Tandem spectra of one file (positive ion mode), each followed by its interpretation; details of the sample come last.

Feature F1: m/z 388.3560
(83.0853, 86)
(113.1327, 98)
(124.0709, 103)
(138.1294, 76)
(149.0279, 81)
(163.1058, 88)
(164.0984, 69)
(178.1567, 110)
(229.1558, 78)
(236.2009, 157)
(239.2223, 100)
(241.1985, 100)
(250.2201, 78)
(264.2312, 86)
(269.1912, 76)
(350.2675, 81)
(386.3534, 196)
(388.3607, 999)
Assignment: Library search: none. Formula: undetermined. Low-mass fragments fit 113.1327 C8H17+, 83.0853 C6H11+. RT = 472 s

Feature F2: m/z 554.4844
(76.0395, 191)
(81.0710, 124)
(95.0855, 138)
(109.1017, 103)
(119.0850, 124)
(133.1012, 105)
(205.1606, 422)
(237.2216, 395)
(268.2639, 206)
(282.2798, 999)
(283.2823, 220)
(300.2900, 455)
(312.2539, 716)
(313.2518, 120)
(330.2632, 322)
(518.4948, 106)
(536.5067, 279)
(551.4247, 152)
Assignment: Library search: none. Formula: undetermined. Low-mass fragments fit 133.1012 C10H13+, 119.0850 C9H11+, 109.1017 C8H13+, 95.0855 C7H11+, 76.0395 C2H6NO2+. RT = 505 s

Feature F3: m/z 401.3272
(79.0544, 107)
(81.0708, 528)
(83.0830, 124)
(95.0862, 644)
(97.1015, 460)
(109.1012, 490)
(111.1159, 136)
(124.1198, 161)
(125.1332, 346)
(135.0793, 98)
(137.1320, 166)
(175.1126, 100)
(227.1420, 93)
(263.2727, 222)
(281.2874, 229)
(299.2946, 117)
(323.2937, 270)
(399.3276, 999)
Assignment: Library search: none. Formula: undetermined. Low-mass fragments fit 137.1320 C10H17+, 111.1159 C8H15+, 109.1012 C8H13+, 97.1015 C7H13+, 95.0862 C7H11+, 79.0544 C6H7+. RT = 396 s

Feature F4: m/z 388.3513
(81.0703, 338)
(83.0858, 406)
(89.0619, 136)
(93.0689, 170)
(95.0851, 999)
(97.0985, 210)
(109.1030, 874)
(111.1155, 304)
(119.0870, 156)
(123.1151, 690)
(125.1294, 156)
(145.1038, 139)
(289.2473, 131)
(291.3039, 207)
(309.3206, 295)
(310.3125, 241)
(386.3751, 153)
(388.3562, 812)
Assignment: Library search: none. Formula: undetermined. Low-mass fragments fit 95.0851 C7H11+, 93.0689 C7H9+, 83.0858 C6H11+, 81.0703 C6H9+. RT = 397 s

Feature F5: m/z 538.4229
(86.0962, 58) [C5H12N+]
(104.1071, 430) [C5H14NO+]
(105.1105, 45)
(124.9995, 148) [C2H6O4P+]
(184.0733, 251) [C5H15NO4P+]
(536.4114, 30)
(538.4224, 999) [C28H61NO6P+ (precursor)]
Assignment: Likely formula C28H60NO6P ([M+H]+, ion C28H61NO6P+). (p = 0.86). RT = 377 s

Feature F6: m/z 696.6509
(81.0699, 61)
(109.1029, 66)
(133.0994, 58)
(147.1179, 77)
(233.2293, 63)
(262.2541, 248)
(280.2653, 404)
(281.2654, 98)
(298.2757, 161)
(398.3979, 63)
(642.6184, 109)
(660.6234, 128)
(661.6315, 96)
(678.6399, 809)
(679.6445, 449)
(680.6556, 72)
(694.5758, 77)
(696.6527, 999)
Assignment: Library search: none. Formula: undetermined. Precursor loses H2O to 678.6399, 3 H2O to 642.6184. Low-mass fragments fit 81.0699 C6H9+. RT = 556 s

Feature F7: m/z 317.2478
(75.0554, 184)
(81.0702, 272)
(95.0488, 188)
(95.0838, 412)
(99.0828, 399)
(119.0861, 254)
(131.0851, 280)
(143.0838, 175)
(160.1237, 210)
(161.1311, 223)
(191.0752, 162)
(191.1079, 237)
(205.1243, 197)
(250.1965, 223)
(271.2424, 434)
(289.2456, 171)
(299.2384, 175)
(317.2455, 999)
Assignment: Ion formula C21H33O2+; adduct and structure open. RT = 422 s

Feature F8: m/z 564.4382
(86.0961, 152) [C5H12N+]
(104.1069, 636) [C5H14NO+]
(105.1104, 29)
(124.9994, 237) [C2H6O4P+]
(166.0602, 30)
(184.0726, 437) [C5H15NO4P+]
(185.0753, 25)
(564.4376, 999) [C30H63NO6P+ (precursor)]
Assignment: Tentatively the lipid LPC O-22:1 (C30H62NO6P, [M+H]+). (p = 0.94). RT = 380 s

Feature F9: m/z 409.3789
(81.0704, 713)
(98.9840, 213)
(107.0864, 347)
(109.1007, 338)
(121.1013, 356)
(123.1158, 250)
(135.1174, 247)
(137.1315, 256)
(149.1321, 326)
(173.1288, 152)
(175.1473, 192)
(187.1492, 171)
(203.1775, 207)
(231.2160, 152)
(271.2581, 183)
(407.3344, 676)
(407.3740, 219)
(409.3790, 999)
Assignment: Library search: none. Formula: undetermined. Low-mass fragments fit 149.1321 C11H17+, 137.1315 C10H17+, 135.1174 C10H15+, 123.1158 C9H15+, 121.1013 C9H13+, 109.1007 C8H13+, 81.0704 C6H9+. RT = 485 s

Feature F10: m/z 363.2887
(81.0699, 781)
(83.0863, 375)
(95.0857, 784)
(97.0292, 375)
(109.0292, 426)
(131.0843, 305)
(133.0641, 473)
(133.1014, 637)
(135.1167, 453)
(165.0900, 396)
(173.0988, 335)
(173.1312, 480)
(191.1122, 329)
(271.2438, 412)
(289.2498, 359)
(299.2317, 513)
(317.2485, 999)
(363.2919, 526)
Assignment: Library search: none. Candidate ion formulas, none certain: C23H39O3+ (score 0.91, explains 46%). Assuming C23H39O3+: peaks explained: 317.2485 C21H33O2+, 165.0900 C10H13O2+, 135.1167 C10H15+, 133.1014 C10H13+, 133.0641 C9H9O+, 109.0292 C6H5O2+, 97.0292 C5H5O2+, 95.0857 C7H11+, 83.0863 C6H11+, 81.0699 C6H9+. RT = 420 s

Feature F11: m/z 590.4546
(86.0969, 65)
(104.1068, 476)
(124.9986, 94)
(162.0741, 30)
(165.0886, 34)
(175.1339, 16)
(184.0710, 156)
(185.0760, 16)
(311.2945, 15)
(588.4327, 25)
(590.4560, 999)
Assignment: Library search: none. Formula: undetermined. Low-mass fragments fit 104.1068 C5H14NO+, 86.0969 C5H12N+. Often a marker: 104.1068 (choline); isomers are possible. RT = 402 s

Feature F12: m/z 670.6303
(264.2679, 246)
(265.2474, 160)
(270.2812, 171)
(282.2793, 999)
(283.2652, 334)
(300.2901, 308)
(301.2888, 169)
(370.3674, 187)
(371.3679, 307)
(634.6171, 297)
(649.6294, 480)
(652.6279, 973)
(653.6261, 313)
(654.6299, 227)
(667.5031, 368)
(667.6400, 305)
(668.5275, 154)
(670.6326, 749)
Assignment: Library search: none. Formula: undetermined. RT = 515 s

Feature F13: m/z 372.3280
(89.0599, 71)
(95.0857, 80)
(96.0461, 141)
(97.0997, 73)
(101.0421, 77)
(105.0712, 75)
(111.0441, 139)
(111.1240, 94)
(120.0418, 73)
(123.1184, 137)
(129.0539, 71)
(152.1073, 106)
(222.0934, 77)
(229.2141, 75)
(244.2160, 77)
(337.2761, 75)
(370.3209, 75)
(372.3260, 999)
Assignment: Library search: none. Formula: undetermined. Low-mass fragments fit 152.1073 C9H14NO+, 111.0441 C6H7O2+, 95.0857 C7H11+, 89.0599 C4H9O2+. Often a marker: 89.0599 (polyethylene glycol unit); isomers are possible. RT = 440 s

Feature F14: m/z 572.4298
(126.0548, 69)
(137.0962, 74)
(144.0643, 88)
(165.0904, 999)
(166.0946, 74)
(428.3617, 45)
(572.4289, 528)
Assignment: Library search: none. Formula: undetermined. Low-mass fragments fit 137.0962 C9H13O+, 126.0548 C6H8NO2+. RT = 446 s

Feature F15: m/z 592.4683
(86.0972, 226) [C5H12N+]
(93.0701, 45) [C7H9+]
(104.1073, 678) [C5H14NO+]
(125.0002, 177) [C2H6O4P+]
(164.0934, 193)
(176.0700, 34) [C10H10NO2+]
(184.0738, 290) [C5H15NO4P+]
(236.2365, 33) [C16H30N+]
(264.2672, 38) [C18H34N+]
(265.2726, 44)
(310.3100, 48) [C20H40NO+]
(311.3007, 76)
(395.3863, 182) [C26H51O2+]
(396.3876, 36)
(526.4506, 34)
(574.4506, 33)
(590.4560, 34)
(592.4728, 999) [C32H67NO6P+ (precursor)]
Assignment: Likely formula C32H66NO6P ([M+H]+, ion C32H67NO6P+). Likely class: Glycerophospholipids. (p = 0.94). RT = 508 s

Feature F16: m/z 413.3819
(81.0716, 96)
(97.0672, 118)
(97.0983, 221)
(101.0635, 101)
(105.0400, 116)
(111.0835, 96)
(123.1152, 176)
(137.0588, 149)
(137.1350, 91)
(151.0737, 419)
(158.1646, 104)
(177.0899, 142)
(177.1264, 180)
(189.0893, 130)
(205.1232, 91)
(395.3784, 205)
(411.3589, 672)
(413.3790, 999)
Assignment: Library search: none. Formula: undetermined. Low-mass fragments fit 158.1646 C8H20N3+. RT = 512 s

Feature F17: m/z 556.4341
(82.0665, 51)
(109.1013, 44) [C8H13+]
(128.0695, 368) [C6H10NO2+]
(129.0741, 44)
(165.0905, 999) [C10H13O2+]
(166.0950, 129)
(177.0919, 31)
(556.4376, 136) [C35H58NO4+ (precursor)]
Assignment: Best ion formula, uncertain: C35H58NO4+. Likely class: Prenol lipids. (p = 0.83). RT = 452 s

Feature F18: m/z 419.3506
(125.0596, 70) [C7H9O2+]
(133.0966, 24)
(141.0528, 40)
(151.0755, 45) [C9H11O2+]
(152.0953, 25)
(153.0539, 790) [C8H9O3+]
(154.0582, 93)
(416.3935, 38)
(417.3242, 33)
(417.3823, 195)
(419.3503, 999) [C27H47O3+ (precursor)]
Assignment: Best ion formula, uncertain: C27H47O3+. This scan alone may not settle the call. (p = 0.79). RT = 480 s

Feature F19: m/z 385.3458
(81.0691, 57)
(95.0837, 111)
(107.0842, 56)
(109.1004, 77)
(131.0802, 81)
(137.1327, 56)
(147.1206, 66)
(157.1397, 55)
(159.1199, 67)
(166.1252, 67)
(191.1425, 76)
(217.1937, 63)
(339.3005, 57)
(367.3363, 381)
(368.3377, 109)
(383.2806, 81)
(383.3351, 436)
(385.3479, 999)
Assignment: Ion formula C27H45O+; adduct and structure open. RT = 457 s

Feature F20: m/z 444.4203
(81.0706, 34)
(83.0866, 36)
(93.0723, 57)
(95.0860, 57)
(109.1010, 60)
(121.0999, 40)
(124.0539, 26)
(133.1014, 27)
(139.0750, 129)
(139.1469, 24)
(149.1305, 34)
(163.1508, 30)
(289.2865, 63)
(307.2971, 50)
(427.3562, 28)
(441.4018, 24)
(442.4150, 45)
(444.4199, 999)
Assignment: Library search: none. Formula: undetermined. Low-mass fragments fit 133.1014 C10H13+, 109.1010 C8H13+, 95.0860 C7H11+. RT = 548 s

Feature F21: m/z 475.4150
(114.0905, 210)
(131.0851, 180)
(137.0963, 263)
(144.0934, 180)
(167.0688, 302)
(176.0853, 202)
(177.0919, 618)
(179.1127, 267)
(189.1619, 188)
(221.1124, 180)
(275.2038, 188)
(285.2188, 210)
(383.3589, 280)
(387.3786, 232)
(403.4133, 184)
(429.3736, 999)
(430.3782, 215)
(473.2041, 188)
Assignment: Best ion formula, uncertain: C31H55O3+. Some main peaks are unassigned, so the spectrum may be mixed. RT = 562 s

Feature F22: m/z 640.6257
(252.2733, 53)
(264.2687, 330) [C18H34N+]
(265.2740, 65)
(270.2768, 51)
(282.2785, 341) [C18H36NO+]
(300.2941, 148)
(311.2950, 86) [C20H39O2+]
(318.2954, 171)
(340.3578, 79) [C22H46NO+]
(357.2804, 83)
(604.5960, 89)
(621.5849, 53)
(622.6121, 999) [C40H80NO3+ loss of H2O]
(623.6135, 199)
(624.6308, 122)
(638.4831, 51)
(638.5518, 86)
(640.6255, 650) [C40H82NO4+ (precursor)]
Assignment: Likely formula C40H81NO4 ([M+H]+, ion C40H82NO4+). Likely class: Sphingolipids. (p = 0.80). RT = 523 s

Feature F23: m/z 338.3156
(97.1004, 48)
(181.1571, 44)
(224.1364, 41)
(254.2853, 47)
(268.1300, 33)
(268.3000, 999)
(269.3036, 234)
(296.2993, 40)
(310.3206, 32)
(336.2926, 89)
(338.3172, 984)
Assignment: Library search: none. Candidate ion formulas, none certain: C20H40N3O+ (score 0.20, explains 40%). RT = 390 s

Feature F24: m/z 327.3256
(81.0701, 700) [C6H9+]
(82.0725, 61)
(83.0860, 675) [C6H11+]
(85.1035, 77)
(93.0716, 101)
(95.0850, 999) [C7H11+]
(96.0871, 67)
(97.1012, 357) [C7H13+]
(109.1001, 296) [C8H13+]
(111.1173, 300) [C8H15+]
(121.1179, 66)
(123.1185, 225)
(125.1349, 103)
(137.1324, 175) [C10H17+]
(140.1616, 80)
(151.1544, 96)
(165.1678, 63)
(285.2798, 82) [C18H37O2+ loss of C3H6]
Assignment: Likely formula C21H42O2 ([M+H]+, ion C21H43O2+). (p = 0.82). RT = 373 s.
Structure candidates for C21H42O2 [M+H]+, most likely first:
- 7% henicos-12-ene-1,2-diol, CCCCCCCCC=CCCCCCCCCCC(O)CO
- 3% 10-hydroxyhenicosan-2-one, CCCCCCCCCCCC(O)CCCCCCCC(C)=O
- 90% none of these

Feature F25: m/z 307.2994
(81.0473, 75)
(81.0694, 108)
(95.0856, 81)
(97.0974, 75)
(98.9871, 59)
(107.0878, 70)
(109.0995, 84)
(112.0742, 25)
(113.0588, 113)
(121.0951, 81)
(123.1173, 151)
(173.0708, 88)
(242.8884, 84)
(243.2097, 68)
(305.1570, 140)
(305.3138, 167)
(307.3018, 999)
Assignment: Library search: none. Formula: undetermined. Low-mass fragments fit 123.1173 C9H15+, 95.0856 C7H11+, 81.0694 C6H9+. RT = 412 s

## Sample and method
Source: Homo sapiens
Mass spectrometer: maXis
Method: RP C18 LC-MS/MS positive, maXis qTOF
Material: feces (swab extract)
Extract: 90% ethanol
Dataset: AMG 500 antibiotics 09222016
